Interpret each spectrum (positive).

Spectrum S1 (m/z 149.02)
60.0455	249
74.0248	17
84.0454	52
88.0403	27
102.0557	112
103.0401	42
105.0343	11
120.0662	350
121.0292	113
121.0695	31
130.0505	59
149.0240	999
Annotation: No annotation. Retention time: 4.9 min.

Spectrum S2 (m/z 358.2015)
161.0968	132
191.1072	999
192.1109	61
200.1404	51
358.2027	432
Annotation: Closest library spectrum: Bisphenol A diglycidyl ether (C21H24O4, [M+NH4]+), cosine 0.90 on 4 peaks; too weak to name it. Retention time: 5.0 min.

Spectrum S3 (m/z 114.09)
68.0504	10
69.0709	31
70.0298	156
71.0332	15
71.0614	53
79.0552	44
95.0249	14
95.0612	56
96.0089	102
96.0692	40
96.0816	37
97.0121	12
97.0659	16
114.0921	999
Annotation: Low-mass fragments fit 71.0614 C3H7N2+, 68.0504 C4H6N+. Retention time: 5.0 min.

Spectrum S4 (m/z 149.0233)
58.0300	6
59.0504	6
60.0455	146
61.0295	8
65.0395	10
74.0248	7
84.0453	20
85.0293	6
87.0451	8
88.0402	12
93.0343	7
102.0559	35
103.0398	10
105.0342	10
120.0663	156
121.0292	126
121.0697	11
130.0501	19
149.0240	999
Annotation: Low-mass fragments fit 102.0559 C4H8NO2+, 88.0402 C3H6NO2+, 84.0453 C4H6NO+, 65.0395 C5H5+. Retention time: 5.1 min.

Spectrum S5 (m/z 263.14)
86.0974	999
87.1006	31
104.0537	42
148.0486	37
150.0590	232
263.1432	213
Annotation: Low-mass fragments fit 86.0974 C5H12N+. Commonly read as 86.0974 (leucine or isoleucine immonium), though other structures fit. Retention time: 5.1 min.

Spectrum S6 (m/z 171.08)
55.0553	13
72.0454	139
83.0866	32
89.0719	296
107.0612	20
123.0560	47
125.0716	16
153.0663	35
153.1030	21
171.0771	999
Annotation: Low-mass fragments fit 83.0866 C6H11+. Retention time: 5.1 min.

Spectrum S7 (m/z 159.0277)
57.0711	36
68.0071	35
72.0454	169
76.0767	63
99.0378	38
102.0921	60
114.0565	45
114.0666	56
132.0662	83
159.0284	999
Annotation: Not annotated. Retention time: 5.1 min.

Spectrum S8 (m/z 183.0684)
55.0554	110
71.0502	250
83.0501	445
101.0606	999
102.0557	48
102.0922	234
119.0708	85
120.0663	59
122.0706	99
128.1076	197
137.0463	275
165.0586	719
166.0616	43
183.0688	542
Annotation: Low-mass fragments fit 120.0663 C4H10NO3+, 119.0708 C5H11O3+. Retention time: 5.1 min.

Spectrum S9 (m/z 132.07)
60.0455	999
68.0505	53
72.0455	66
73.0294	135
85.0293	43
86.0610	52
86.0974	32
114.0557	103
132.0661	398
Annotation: No confident match or formula. Retention time: 5.1 min.

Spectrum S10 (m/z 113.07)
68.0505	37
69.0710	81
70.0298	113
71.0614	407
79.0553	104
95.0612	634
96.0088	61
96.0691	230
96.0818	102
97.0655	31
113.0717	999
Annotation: Low-mass fragments fit 95.0612 C5H7N2+, 71.0614 C3H7N2+, 70.0298 C3H4NO+, 68.0505 C4H6N+. Retention time: 5.1 min.

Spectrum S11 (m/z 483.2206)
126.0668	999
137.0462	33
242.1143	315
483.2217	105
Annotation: Low-mass fragments fit 126.0668 C5H8N3O+. Retention time: 5.2 min.

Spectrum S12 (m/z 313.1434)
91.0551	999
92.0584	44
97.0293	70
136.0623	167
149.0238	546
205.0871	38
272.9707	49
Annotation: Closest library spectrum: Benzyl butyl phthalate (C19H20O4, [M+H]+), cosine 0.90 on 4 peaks; too weak to name it. Low-mass fragments fit 136.0623 C5H6N5+, 97.0293 C5H5O2+, 91.0551 C7H7+. Commonly read as 136.0623 (protonated adenine), 91.0551 (benzyl or tropylium), though other structures fit. Retention time: 5.2 min.

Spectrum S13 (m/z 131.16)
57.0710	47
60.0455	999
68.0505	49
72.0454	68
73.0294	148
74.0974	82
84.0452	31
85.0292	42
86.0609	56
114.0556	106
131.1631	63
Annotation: Not annotated. Retention time: 5.2 min.

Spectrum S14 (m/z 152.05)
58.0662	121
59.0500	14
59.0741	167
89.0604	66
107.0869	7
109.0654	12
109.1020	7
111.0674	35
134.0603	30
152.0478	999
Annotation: Low-mass fragments fit 89.0604 C4H9O2+, 59.0500 C3H7O+. Commonly read as 89.0604 (polyethylene glycol unit), though other structures fit. Retention time: 5.3 min.

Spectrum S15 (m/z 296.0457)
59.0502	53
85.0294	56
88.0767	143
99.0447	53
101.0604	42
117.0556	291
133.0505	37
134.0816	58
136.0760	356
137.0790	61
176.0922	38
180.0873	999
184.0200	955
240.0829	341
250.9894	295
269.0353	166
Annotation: Low-mass fragments fit 134.0816 C5H12NO3+, 117.0556 C5H9O3+, 99.0447 C5H7O2+, 88.0767 C4H10NO+, 85.0294 C4H5O2+. Retention time: 5.3 min.

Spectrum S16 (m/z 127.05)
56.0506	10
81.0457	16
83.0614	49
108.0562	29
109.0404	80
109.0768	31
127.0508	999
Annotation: Low-mass fragments fit 109.0404 C5H5N2O+, 83.0614 C4H7N2+, 81.0457 C4H5N2+. Retention time: 5.3 min.

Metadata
Species: Avena barbata
Mass spectrometer: Q Exactive
Preparation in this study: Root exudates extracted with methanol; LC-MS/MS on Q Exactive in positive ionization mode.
Sample: method: positive mode, MS/MS, Q Exactive; extract: methanol; time: 9 weeks; setting: hydroponic culture; material: root exudate
Data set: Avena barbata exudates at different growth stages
